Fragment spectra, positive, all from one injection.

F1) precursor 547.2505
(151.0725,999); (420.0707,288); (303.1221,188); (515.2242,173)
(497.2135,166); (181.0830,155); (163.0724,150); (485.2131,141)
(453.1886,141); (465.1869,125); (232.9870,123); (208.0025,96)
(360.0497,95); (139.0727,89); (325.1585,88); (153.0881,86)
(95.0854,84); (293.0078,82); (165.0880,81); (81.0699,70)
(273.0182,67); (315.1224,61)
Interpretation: Ion formula probably C27H40NaO10+. RT 4.7 min.
Annotated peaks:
81.0699: C6H9+
95.0854: C7H11+
139.0727: C6H12NaO2+
151.0725: C7H12NaO2+
153.0881: C7H14NaO2+
163.0724: C8H12NaO2+
165.0880: C8H14NaO2+
181.0830: C8H14NaO3+
303.1221: C17H19O5+
315.1224: C18H19O5+
485.2131: C25H34NaO8+
515.2242: C26H36NaO9+

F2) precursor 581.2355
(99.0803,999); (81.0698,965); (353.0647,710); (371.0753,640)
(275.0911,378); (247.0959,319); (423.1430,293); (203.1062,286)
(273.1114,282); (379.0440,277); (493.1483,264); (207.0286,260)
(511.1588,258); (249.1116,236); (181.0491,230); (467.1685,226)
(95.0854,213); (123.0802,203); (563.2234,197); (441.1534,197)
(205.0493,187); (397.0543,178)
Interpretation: Ranked ion formulas (unconfirmed): C32H37O10+ (score 0.78, explains 96%). If C32H37O10+: peaks explained: 511.1588 C27H27O10+, 493.1483 C27H25O9+, 467.1685 C26H27O8+, 441.1534 C24H25O8+, 423.1430 C24H23O7+, 397.0543 C20H13O9+, 379.0440 C20H11O8+, 371.0753 C19H15O8+, 353.0647 C19H13O7+, 275.0911 C15H15O5+, 273.1114 C16H17O4+, 249.1116 C14H17O4+, 247.0959 C14H15O4+, 207.0286 C10H7O5+, 205.0493 C11H9O4+, 203.1062 C13H15O2+, 181.0491 C9H9O4+, 123.0802 C8H11O+, 99.0803 C6H11O+, 95.0854 C7H11+, 81.0698 C6H9+. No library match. RT 4.7 min.

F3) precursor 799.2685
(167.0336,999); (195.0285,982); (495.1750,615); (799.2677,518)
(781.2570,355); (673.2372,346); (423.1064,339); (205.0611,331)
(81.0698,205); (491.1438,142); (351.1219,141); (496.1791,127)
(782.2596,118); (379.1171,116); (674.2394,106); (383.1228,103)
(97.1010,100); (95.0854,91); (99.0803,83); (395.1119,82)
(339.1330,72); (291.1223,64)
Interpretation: Losses from the precursor: H2O to 781.2570. Fragments with one fitting formula: 99.0803 C6H11O+, 97.1010 C7H13+, 95.0854 C7H11+, 81.0698 C6H9+. No confident formula. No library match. RT 4.7 min.

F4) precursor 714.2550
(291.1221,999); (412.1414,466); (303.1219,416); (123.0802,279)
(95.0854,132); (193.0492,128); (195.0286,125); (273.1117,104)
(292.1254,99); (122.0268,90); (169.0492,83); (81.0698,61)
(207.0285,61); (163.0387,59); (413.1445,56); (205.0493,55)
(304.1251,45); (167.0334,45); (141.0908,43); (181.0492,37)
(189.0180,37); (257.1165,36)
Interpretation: Fragments with one fitting formula: 169.0492 C8H9O4+, 123.0802 C8H11O+, 95.0854 C7H11+, 81.0698 C6H9+. Ranked ion formulas (unconfirmed): C27H44N3O19+ (score 0.37, explains 96%). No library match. RT 4.8 min.

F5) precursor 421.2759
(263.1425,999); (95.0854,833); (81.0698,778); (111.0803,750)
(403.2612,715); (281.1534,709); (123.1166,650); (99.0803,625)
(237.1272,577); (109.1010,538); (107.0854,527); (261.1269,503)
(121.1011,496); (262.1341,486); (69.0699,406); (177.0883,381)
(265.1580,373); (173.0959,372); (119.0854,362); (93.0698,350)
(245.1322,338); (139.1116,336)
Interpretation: Fragments with one fitting formula: 139.1116 C9H15O+, 123.1166 C9H15+, 121.1011 C9H13+, 119.0854 C9H11+, 111.0803 C7H11O+, 109.1010 C8H13+, 107.0854 C8H11+, 99.0803 C6H11O+, 95.0854 C7H11+, 93.0698 C7H9+, 81.0698 C6H9+, 69.0699 C5H9+. No confident formula. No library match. RT 4.9 min.

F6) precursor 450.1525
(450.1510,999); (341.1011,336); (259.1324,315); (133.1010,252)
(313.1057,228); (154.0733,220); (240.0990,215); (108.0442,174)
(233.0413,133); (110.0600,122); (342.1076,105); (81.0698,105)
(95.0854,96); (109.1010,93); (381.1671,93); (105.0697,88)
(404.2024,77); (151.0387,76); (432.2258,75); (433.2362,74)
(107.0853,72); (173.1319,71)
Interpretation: Fragments with one fitting formula: 173.1319 C13H17+, 133.1010 C10H13+, 110.0600 C6H8NO+, 109.1010 C8H13+, 108.0442 C6H6NO+, 107.0853 C8H11+, 105.0697 C8H9+, 95.0854 C7H11+, 81.0698 C6H9+. No confident formula. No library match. RT 5.0 min.

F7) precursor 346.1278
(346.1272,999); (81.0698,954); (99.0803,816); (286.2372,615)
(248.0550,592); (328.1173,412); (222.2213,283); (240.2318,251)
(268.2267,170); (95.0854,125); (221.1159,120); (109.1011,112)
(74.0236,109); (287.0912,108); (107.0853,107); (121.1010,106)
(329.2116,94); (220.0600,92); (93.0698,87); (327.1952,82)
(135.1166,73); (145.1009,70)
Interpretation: Likely formula C18H19NO6 ([M+H]+, ion C18H20NO6+). RT 5.0 min.
Annotated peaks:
74.0236: C2H4NO2+
81.0698: C6H9+
93.0698: C7H9+
95.0854: C7H11+
99.0803: C6H11O+
107.0853: C8H11+
109.1011: C8H13+
121.1010: C9H13+
135.1166: C10H15+
145.1009: C11H13+
220.0600: C11H10NO4+
221.1159: C13H17O3+
248.0550: C12H10NO5+
287.0912: C16H15O5+
328.1173: C18H18NO5+
346.1272: precursor

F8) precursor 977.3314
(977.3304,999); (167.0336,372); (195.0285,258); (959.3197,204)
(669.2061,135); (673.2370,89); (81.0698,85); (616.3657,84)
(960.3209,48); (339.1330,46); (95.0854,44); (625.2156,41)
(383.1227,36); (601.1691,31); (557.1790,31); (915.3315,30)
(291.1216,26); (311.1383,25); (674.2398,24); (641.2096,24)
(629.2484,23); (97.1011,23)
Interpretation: Losses from the precursor: H2O to 959.3197. Fragments with one fitting formula: 97.1011 C7H13+, 95.0854 C7H11+, 81.0698 C6H9+. No confident formula. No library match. RT 5.5 min.

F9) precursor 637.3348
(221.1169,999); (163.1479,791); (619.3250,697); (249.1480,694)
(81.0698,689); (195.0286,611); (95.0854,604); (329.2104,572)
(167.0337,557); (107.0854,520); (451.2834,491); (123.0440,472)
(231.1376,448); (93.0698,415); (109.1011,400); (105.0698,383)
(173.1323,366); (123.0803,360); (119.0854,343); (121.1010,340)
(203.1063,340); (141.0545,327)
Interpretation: Losses from the precursor: H2O to 619.3250. Ranked ion formulas (unconfirmed): C37H49O9+ (score 0.62, explains 100%); C30H54O12P+ (score 0.27, explains 100%). The first would be C37H48O9 as [M+H]+. If C37H49O9+: fragment formulas: 619.3250 C37H47O8+, 451.2834 C29H39O4+, 329.2104 C21H29O3+, 249.1480 C15H21O3+, 231.1376 C15H19O2+, 221.1169 C13H17O3+, 203.1063 C13H15O2+, 195.0286 C9H7O5+, 173.1323 C13H17+, 167.0337 C8H7O4+, 163.1479 C12H19+, 141.0545 C7H9O3+, 123.0803 C8H11O+, 123.0440 C7H7O2+, 121.1010 C9H13+, 119.0854 C9H11+, 109.1011 C8H13+, 107.0854 C8H11+, 105.0698 C8H9+, 95.0854 C7H11+, 93.0698 C7H9+, 81.0698 C6H9+. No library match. RT 5.5 min.

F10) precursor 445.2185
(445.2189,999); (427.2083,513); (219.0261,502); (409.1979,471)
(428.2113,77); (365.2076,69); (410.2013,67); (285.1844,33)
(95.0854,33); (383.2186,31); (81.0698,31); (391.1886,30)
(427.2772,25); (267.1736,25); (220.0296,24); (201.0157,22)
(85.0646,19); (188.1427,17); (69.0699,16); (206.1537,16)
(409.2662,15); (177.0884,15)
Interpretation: Likely formula C23H34O7 ([M+Na]+, ion C23H34NaO7+). RT 5.5 min.
Annotated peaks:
81.0698: C6H9+
95.0854: C7H11+
201.0157: C9H6NaO4+
219.0261: C9H8NaO5+
267.1736: C19H23O+
285.1844: C19H25O2+
365.2076: C22H30NaO3+
383.2186: C22H32NaO4+
427.2083: C23H32NaO6+
445.2189: precursor

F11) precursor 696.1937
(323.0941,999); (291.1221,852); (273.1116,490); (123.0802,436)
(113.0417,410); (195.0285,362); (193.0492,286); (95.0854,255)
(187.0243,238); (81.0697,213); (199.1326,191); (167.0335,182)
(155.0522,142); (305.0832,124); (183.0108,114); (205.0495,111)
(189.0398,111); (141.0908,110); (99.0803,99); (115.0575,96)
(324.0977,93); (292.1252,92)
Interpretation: Fragments with one fitting formula: 141.0908 C8H13O2+, 123.0802 C8H11O+, 99.0803 C6H11O+, 95.0854 C7H11+, 81.0697 C6H9+. No confident formula. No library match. RT 5.9 min.

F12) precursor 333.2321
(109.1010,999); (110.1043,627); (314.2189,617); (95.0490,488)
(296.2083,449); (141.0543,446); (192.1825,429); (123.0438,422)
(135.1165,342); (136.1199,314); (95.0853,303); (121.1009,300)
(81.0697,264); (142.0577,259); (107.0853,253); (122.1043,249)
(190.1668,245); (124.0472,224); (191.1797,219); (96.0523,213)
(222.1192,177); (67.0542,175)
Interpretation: Fragments with one fitting formula: 135.1165 C10H15+, 123.0438 C7H7O2+, 121.1009 C9H13+, 109.1010 C8H13+, 107.0853 C8H11+, 95.0853 C7H11+, 95.0490 C6H7O+, 81.0697 C6H9+, 67.0542 C5H7+. No confident formula. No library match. RT 6.0 min.

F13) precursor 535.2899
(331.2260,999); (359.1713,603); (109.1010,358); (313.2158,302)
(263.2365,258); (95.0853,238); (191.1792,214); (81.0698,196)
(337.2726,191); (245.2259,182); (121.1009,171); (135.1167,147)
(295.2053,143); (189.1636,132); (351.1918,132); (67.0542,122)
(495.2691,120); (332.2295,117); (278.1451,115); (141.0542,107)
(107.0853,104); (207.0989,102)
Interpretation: Likely formula C29H42O9 ([M+H]+, ion C29H43O9+). RT 6.0 min.
Annotated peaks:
67.0542: C5H7+
81.0698: C6H9+
95.0853: C7H11+
107.0853: C8H11+
109.1010: C8H13+
121.1009: C9H13+
135.1167: C10H15+
141.0542: C7H9O3+
189.1636: C14H21+
191.1792: C14H23+
245.2259: C18H29+
263.2365: C18H31O+
295.2053: C21H27O+
313.2158: C21H29O2+
331.2260: C21H31O3+
337.2726: C21H37O3+

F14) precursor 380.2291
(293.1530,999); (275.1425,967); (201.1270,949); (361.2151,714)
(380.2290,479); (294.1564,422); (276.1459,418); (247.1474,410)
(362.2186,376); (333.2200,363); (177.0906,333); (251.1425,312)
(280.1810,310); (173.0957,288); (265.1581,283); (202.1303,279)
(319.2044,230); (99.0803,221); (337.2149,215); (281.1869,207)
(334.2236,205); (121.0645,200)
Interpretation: Losses from the precursor: H2O to 362.2186, CH2O2 to 334.2236. Fragments with one fitting formula: 121.0645 C8H9O+, 99.0803 C6H11O+. No confident formula. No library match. RT 6.1 min.

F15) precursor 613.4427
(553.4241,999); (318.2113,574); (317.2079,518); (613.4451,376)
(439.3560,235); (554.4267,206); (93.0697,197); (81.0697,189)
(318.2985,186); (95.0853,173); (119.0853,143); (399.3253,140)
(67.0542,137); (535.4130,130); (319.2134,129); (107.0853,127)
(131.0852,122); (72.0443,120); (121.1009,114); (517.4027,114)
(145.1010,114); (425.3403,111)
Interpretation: Fragments with one fitting formula: 145.1010 C11H13+, 131.0852 C10H11+, 121.1009 C9H13+, 119.0853 C9H11+, 107.0853 C8H11+, 95.0853 C7H11+, 93.0697 C7H9+, 81.0697 C6H9+, 72.0443 C3H6NO+, 67.0542 C5H7+. No confident formula. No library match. RT 6.1 min.

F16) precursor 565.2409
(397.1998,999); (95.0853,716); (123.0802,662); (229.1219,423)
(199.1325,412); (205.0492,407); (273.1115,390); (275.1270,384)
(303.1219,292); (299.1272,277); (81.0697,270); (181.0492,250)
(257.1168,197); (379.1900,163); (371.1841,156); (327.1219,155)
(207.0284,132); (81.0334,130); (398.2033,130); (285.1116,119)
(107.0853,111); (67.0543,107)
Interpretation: Fragments with one fitting formula: 123.0802 C8H11O+, 107.0853 C8H11+, 95.0853 C7H11+, 81.0697 C6H9+, 81.0334 C5H5O+, 67.0543 C5H7+. Ranked ion formulas (unconfirmed): C32H37O9+ (score 0.30, explains 100%). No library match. RT 6.1 min.

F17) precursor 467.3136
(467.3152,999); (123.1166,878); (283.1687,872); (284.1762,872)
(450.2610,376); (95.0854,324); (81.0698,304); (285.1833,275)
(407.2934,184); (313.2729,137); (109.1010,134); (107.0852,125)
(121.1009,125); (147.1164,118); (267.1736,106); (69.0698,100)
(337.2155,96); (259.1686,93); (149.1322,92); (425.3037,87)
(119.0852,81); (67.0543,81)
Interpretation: Losses from the precursor: C2H4O2 to 407.2934. Fragments with one fitting formula: 149.1322 C11H17+, 147.1164 C11H15+, 123.1166 C9H15+, 121.1009 C9H13+, 119.0852 C9H11+, 109.1010 C8H13+, 107.0852 C8H11+, 95.0854 C7H11+, 81.0698 C6H9+, 69.0698 C5H9+, 67.0543 C5H7+. Ranked ion formulas (unconfirmed): C30H43O4+ (score 0.22, explains 88%). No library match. RT 6.4 min.

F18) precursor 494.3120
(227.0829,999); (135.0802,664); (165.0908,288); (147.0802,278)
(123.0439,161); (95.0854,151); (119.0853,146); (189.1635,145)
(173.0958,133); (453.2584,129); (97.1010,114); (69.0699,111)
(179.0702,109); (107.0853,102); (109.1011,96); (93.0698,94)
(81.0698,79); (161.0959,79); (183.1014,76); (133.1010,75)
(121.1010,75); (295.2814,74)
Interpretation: Fragments with one fitting formula: 165.0908 C10H13O2+, 135.0802 C9H11O+, 133.1010 C10H13+, 123.0439 C7H7O2+, 121.1010 C9H13+, 119.0853 C9H11+, 109.1011 C8H13+, 107.0853 C8H11+, 97.1010 C7H13+, 95.0854 C7H11+, 93.0698 C7H9+, 81.0698 C6H9+, 69.0699 C5H9+. No confident formula. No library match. RT 6.6 min.

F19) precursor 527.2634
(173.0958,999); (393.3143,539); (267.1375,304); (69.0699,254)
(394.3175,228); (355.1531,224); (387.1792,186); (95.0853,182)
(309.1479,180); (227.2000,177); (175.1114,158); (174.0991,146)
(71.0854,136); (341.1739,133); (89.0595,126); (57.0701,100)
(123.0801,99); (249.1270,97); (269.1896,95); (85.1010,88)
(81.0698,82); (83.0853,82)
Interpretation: Fragments with one fitting formula: 123.0801 C8H11O+, 95.0853 C7H11+, 89.0595 C4H9O2+, 85.1010 C6H13+, 83.0853 C6H11+, 81.0698 C6H9+, 71.0854 C5H11+, 69.0699 C5H9+, 57.0701 C4H9+. No confident formula. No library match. RT 6.9 min.

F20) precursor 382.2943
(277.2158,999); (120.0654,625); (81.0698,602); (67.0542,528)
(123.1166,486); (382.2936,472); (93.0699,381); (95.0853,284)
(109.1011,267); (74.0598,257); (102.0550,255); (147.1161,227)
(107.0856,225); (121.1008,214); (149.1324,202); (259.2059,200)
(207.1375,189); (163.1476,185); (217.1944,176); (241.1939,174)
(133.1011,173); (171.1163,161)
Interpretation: Composition C22H40NO4+; not identified further. Likely class: Carboxylic acids and derivatives. A better scan would help confirm this. RT 7.1 min.
Annotated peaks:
67.0542: C5H7+
74.0598: C3H8NO+
81.0698: C6H9+
93.0699: C7H9+
95.0853: C7H11+
102.0550: C4H8NO2+
107.0856: C8H11+
109.1011: C8H13+
120.0654: C4H10NO3+
121.1008: C9H13+
123.1166: C9H15+
133.1011: C10H13+
147.1161: C11H15+
149.1324: C11H17+
163.1476: C12H19+
171.1163: C13H15+
207.1375: C13H19O2+
217.1944: C16H25+
277.2158: C18H29O2+
382.2936: precursor

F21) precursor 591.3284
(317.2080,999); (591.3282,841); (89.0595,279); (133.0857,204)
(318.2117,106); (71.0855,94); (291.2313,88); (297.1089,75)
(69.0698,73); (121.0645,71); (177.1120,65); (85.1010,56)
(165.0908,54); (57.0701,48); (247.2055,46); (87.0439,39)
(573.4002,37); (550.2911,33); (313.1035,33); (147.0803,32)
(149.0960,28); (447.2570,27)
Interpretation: Fragments with one fitting formula: 165.0908 C10H13O2+, 133.0857 C6H13O3+, 121.0645 C8H9O+, 89.0595 C4H9O2+, 85.1010 C6H13+, 71.0855 C5H11+, 69.0698 C5H9+. Ranked ion formulas (unconfirmed): C34H48NaO7+ (score 0.28, explains 88%). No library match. RT 7.2 min.

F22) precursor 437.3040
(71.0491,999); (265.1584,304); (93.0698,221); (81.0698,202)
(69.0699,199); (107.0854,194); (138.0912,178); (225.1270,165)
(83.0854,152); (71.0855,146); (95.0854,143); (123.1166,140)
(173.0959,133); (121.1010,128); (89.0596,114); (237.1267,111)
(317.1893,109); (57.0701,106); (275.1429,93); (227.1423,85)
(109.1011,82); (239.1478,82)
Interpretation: Ion formula probably C29H41O3+. This ion alone may not settle the call. RT 7.4 min.
Annotated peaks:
57.0701: C4H9+
69.0699: C5H9+
71.0491: C4H7O+
71.0855: C5H11+
81.0698: C6H9+
83.0854: C6H11+
93.0698: C7H9+
95.0854: C7H11+
107.0854: C8H11+
109.1011: C8H13+
121.1010: C9H13+
123.1166: C9H15+
173.0959: C12H13O+
225.1270: C16H17O+
227.1423: C16H19O+
237.1267: C17H17O+
265.1584: C19H21O+

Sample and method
Sample origin: Alternaria
Instrument: Q Exactive
Sample: material: fungal culture extract; extract: ethyl acetate; method: C18 reverse phase, positive ESI, Q Exactive; time: 3 weeks
Project: Chemical and Genetic Fungal Diversity
